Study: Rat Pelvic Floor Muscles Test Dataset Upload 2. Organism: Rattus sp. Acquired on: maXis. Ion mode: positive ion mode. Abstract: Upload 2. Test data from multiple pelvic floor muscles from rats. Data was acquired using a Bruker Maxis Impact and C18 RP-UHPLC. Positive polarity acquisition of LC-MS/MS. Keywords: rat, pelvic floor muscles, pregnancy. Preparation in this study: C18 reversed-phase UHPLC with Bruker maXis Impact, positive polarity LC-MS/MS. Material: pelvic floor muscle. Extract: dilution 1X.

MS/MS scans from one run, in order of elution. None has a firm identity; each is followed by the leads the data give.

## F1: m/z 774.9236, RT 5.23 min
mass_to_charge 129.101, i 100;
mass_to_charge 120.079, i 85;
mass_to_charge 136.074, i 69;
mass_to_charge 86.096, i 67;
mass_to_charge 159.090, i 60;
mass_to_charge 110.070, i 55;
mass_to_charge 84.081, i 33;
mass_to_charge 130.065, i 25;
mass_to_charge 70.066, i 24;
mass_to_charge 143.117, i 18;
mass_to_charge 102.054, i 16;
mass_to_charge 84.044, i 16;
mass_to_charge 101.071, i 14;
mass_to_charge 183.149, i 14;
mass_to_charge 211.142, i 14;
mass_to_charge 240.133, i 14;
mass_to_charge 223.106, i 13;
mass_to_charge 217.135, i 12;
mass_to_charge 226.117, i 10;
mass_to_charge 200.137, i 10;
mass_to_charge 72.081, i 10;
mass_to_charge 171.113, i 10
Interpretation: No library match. No formula scored well. Small ions: 159.090 C10H11N2+, 143.117 C7H15N2O+, 130.065 C9H8N+, 110.070 C5H8N3+, 102.054 C4H8NO2+, 101.071 C4H9N2O+, 86.096 C5H12N+, 84.081 C5H10N+, 84.044 C4H6NO+, 72.081 C4H10N+. Commonly read as 159.090 (tryptophan immonium), 130.065 (indole methylene), 110.070 (histidine immonium), though other structures fit.

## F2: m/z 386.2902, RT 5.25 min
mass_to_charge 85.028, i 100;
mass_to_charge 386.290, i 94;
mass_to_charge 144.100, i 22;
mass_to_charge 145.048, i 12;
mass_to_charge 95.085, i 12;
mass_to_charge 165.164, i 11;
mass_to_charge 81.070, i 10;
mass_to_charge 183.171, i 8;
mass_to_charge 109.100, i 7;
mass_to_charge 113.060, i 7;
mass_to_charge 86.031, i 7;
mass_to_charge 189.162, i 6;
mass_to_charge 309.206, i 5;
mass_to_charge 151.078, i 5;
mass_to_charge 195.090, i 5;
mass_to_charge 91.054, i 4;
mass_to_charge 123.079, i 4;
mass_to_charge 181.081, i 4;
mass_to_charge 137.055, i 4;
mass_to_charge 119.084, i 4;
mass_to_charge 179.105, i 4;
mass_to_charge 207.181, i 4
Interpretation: Likely formula C21H39NO5 ([M+H]+, ion C21H40NO5+). Estimated probability 0.94.
Peaks:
  85.028 C4H5O2+
  91.054 C7H7+
  95.085 C7H11+
  109.100 C8H13+
  144.100 C7H14NO2+
  145.048 C6H9O4+
  189.162 C14H21+
  386.290 C21H40NO5+ precursor

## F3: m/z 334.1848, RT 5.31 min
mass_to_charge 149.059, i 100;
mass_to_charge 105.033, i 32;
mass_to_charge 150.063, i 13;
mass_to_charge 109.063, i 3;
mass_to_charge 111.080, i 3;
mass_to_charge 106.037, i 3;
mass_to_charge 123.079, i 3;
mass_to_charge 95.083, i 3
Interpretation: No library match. No formula scored well.

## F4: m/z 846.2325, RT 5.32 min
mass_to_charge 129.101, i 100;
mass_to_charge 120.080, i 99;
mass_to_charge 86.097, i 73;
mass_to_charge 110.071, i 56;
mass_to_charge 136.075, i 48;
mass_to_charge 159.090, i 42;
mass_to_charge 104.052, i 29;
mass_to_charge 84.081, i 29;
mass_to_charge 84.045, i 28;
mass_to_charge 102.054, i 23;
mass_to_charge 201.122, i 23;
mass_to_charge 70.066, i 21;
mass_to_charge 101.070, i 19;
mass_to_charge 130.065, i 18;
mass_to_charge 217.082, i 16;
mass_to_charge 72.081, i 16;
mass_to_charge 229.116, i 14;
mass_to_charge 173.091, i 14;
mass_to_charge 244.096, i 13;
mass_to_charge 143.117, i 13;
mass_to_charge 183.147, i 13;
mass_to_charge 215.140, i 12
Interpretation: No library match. No formula scored well. Small ions: 173.091 C7H13N2O3+, 159.090 C10H11N2+, 130.065 C9H8N+, 102.054 C4H8NO2+, 101.070 C4H9N2O+, 86.097 C5H12N+, 84.081 C5H10N+, 84.045 C4H6NO+. Commonly read as 159.090 (tryptophan immonium), 130.065 (indole methylene), 86.097 (leucine or isoleucine immonium), though other structures fit.

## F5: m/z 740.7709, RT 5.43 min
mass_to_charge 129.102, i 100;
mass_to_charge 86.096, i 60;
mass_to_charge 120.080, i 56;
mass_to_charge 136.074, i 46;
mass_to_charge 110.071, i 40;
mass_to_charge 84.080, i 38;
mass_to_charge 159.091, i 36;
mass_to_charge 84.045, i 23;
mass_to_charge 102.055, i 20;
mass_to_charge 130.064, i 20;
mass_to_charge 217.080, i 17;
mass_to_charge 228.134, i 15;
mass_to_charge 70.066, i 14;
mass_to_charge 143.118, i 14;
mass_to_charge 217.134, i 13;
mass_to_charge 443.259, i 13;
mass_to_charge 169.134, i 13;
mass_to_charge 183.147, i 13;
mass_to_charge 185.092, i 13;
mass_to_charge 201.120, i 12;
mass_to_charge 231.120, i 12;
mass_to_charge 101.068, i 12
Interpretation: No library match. No formula scored well. Small ions: 143.118 C7H15N2O+, 130.064 C9H8N+, 86.096 C5H12N+, 84.080 C5H10N+. Commonly read as 130.064 (indole methylene), 86.096 (leucine or isoleucine immonium), 84.080 (lysine or pipecolate immonium), though other structures fit.

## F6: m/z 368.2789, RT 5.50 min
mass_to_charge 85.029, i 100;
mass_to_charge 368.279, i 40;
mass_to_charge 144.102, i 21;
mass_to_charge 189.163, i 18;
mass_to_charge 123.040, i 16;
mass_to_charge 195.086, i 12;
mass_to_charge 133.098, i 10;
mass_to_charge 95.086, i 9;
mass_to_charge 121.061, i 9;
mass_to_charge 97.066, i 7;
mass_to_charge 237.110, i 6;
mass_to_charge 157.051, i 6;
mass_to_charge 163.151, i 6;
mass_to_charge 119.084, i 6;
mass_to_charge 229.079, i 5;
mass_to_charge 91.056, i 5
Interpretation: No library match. Candidate ion formulas, none certain: C21H38NO4+ 0.20. Small ions: 144.102 C7H14NO2+, 119.084 C9H11+, 85.029 C4H5O2+.

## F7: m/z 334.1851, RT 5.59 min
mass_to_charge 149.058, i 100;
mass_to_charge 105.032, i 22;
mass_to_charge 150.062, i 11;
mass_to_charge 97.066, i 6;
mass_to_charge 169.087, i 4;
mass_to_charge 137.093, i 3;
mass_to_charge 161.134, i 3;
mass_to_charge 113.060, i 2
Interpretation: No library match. No formula scored well.

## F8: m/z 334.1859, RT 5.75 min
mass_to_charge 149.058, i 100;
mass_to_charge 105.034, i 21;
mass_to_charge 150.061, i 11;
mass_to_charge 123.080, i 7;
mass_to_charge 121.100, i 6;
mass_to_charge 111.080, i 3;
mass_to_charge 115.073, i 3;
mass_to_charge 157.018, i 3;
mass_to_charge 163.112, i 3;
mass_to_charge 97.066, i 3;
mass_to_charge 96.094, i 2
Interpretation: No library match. No formula scored well. Small ions: 121.100 C9H13+.

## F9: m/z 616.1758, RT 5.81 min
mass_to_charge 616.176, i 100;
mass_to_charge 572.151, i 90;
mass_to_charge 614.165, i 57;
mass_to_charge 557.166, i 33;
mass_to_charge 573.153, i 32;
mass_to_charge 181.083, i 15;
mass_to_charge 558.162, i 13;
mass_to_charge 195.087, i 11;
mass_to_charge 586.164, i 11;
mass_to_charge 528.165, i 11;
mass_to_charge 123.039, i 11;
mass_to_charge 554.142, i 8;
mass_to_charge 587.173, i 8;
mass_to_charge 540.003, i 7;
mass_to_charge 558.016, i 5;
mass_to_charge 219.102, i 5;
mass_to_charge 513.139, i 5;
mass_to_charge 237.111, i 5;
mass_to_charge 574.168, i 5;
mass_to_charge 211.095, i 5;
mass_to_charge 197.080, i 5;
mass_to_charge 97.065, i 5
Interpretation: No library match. No formula scored well. Neutral losses: CH2O to 586.164. Small ions: 97.065 C6H9O+.

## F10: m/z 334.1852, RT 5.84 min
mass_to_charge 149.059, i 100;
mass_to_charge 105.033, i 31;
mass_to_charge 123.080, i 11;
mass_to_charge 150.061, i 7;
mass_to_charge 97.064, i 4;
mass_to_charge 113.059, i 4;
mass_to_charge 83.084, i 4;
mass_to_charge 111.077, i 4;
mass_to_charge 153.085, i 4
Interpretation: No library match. No formula scored well.

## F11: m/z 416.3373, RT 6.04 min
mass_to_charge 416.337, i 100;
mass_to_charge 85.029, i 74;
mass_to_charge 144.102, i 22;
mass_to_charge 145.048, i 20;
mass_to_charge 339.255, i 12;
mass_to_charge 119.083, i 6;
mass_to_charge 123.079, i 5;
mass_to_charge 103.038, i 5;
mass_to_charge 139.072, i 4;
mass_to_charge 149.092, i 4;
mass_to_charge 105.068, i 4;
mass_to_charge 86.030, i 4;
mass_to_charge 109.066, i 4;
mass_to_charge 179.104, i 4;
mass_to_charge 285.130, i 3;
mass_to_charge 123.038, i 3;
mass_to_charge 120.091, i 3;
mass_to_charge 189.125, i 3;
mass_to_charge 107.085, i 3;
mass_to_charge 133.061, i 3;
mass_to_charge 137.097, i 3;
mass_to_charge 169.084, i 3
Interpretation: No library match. No formula scored well. Small ions: 105.068 C8H9+, 103.038 C4H7O3+.

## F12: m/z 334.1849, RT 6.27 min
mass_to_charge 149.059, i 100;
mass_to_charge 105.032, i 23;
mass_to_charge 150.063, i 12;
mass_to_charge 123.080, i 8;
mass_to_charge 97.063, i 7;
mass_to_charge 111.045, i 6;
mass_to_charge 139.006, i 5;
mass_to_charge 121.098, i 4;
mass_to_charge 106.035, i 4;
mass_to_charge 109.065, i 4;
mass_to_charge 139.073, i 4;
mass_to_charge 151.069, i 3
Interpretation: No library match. No formula scored well. Small ions: 123.080 C8H11O+.

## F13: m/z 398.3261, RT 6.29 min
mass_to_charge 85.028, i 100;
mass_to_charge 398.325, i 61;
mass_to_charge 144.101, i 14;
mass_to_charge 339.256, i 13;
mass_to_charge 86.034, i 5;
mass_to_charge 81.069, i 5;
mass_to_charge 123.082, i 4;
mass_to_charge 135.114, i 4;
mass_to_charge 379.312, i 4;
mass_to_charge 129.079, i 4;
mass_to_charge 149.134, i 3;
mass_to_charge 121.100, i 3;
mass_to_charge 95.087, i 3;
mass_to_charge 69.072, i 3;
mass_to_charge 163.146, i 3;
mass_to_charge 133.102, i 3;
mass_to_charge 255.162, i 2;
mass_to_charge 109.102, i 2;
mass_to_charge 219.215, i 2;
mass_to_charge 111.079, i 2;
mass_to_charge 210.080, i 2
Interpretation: Ion formula C23H44NO4+; adduct and structure open. This scan alone may not settle the call. Estimated probability 0.90.
Peaks:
  81.069 C6H9+
  85.028 C4H5O2+
  144.101 C7H14NO2+
  398.325 C23H44NO4+ precursor

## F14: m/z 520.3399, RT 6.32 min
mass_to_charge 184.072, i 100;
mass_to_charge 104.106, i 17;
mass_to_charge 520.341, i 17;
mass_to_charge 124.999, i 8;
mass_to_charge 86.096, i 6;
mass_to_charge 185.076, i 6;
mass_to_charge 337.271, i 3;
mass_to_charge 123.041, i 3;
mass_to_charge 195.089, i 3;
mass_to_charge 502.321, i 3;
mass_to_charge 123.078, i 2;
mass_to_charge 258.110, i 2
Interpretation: Likely formula C26H50NO7P ([M+H]+, ion C26H51NO7P+). Estimated probability 0.96.
Peaks:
  86.096 C5H12N+
  104.106 C5H14NO+
  124.999 C2H6O4P+
  184.072 C5H15NO4P+
  520.341 C26H51NO7P+ precursor

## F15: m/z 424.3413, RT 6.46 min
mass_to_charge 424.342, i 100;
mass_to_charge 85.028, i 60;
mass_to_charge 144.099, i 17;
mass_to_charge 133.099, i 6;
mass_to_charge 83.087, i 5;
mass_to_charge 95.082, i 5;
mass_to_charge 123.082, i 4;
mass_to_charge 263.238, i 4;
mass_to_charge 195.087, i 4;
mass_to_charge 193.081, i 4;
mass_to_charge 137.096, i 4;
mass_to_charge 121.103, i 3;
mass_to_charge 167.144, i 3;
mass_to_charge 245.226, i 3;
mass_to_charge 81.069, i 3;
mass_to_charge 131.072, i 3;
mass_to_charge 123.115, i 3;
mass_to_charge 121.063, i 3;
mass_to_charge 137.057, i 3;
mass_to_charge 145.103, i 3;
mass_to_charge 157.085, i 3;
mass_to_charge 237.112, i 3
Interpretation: Ion formula C25H46NO4+; adduct and structure open. This scan alone may not settle the call. Estimated probability 0.97.
Peaks:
  81.069 C6H9+
  85.028 C4H5O2+
  123.115 C9H15+
  137.096 C9H13O+
  157.085 C8H13O3+
  245.226 C18H29+
  424.342 C25H46NO4+ precursor

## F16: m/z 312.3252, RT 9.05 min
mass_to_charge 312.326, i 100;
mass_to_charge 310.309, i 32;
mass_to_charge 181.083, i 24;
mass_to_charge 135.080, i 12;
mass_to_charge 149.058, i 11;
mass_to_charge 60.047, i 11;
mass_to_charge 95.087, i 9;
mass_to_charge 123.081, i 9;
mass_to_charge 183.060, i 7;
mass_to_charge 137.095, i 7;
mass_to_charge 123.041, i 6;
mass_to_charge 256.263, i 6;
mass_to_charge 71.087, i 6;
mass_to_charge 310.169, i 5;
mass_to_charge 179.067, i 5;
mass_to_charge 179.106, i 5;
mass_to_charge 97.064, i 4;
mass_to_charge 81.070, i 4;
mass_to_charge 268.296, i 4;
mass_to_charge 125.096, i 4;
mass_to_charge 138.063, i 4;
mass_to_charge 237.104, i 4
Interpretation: Likely formula C20H41NO ([M+H]+, ion C20H42NO+).

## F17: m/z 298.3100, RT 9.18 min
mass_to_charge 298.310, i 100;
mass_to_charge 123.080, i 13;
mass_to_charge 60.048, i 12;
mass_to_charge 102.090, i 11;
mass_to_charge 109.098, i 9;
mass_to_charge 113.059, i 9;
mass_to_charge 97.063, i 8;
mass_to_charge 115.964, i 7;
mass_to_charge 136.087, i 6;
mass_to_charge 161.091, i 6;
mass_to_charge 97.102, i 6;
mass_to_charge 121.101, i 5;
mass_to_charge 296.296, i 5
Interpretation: Best ion formula, uncertain: C19H40NO+. This scan alone may not settle the call.

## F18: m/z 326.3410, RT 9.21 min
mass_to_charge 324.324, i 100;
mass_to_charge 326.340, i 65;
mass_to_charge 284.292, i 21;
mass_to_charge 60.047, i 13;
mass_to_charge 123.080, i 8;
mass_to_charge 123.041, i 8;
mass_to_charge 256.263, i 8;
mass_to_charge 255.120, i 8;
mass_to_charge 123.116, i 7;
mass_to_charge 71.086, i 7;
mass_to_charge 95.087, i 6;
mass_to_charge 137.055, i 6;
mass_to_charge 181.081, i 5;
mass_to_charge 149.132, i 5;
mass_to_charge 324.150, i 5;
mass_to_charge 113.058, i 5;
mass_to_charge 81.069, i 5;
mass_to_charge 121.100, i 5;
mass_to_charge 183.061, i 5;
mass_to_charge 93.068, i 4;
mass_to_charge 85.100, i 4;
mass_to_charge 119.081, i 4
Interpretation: Best ion formula, uncertain: C21H44NO+.

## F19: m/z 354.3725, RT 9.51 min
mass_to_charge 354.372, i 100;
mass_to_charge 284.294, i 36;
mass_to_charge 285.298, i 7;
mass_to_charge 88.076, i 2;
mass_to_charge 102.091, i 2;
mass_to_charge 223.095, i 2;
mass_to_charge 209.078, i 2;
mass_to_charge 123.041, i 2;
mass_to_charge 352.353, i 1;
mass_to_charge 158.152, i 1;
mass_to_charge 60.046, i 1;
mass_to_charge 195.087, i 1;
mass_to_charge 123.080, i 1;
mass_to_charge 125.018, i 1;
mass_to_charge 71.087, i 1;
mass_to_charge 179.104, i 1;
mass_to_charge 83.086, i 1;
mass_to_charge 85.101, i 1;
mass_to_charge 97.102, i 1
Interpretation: [M+H]+ of C23H47NO; a weak lead is amylamine-C18:0, CCCCCCCCCCCCCCCCCC(=O)NCCCCC or something close to it. This scan alone may not settle the call. Estimated probability 0.68.
Peaks:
  102.091 C5H12NO+
  284.294 C18H38NO+ (C5H10 lost)
  354.372 C23H48NO+ precursor

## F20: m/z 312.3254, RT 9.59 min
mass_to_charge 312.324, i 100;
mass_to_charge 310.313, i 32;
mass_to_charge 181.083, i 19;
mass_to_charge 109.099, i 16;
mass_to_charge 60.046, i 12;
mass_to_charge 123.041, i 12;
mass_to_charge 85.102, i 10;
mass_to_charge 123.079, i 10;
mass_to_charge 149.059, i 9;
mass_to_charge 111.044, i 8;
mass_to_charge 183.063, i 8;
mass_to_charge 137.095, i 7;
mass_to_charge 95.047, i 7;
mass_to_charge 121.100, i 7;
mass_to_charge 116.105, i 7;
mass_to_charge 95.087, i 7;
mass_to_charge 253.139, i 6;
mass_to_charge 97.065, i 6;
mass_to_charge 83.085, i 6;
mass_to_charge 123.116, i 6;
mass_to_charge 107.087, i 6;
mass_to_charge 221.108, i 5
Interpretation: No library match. No formula scored well. Small ions: 111.044 C6H7O2+, 97.065 C6H9O+, 83.085 C6H11+.

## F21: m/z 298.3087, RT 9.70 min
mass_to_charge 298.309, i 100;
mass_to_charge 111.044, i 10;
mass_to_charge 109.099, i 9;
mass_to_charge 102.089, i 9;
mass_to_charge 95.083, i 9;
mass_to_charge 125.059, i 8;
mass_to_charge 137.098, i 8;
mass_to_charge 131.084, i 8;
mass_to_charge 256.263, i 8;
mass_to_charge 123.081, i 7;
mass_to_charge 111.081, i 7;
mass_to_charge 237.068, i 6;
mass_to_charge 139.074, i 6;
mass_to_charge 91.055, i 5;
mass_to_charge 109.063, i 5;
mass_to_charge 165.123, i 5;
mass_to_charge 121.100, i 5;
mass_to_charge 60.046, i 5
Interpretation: Best ion formula, uncertain: C19H40NO+.

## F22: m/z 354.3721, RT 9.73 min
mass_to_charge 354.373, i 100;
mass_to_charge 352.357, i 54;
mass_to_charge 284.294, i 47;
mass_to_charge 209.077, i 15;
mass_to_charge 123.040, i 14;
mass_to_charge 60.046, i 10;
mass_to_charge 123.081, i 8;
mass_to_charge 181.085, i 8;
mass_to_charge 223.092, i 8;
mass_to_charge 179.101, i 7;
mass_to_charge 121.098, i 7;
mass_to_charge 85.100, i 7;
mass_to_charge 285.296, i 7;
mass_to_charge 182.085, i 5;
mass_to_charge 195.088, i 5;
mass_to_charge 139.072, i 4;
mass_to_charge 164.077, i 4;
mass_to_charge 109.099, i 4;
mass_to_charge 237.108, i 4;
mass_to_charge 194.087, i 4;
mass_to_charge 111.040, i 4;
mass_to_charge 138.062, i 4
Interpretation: Ion formula C23H48NO+; adduct and structure open. This scan alone may not settle the call.
